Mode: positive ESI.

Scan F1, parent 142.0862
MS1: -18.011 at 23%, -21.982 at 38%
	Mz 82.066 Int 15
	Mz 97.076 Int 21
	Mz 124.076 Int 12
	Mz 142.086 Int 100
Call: Ion C7H12NO2+, likely [M+H]+ of C7H11NO2; structure open. Eluted at 318 s. Collision energy 50.
Annotated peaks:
82.066 C5H8N+ loss of C2H4O2
124.076 C7H10NO+ loss of H2O
142.086 C7H12NO2+ precursor

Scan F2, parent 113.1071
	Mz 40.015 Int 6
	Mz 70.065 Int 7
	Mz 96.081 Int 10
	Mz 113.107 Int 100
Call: Ion C6H13N2+, likely [M+H]+ of C6H12N2; structure open. Eluted at 319 s. Collision energy 50.
Annotated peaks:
70.065 C4H8N+ loss of C2H5N
96.081 C6H10N+ loss of NH3
113.107 C6H13N2+ precursor

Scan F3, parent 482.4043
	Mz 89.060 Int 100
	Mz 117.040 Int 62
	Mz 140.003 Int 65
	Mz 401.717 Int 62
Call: Tentative composition C25H56NO7+. This scan alone may not settle the call. Eluted at 319 s. Collision energy 50.

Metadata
Species: Homo sapiens (uninfected)
Acquired on: Thermo Orbitrap Exploris 240
Material: red blood cells
Health: uninfected
Time: 8 h
Treatment: vehicle (DMSO)
This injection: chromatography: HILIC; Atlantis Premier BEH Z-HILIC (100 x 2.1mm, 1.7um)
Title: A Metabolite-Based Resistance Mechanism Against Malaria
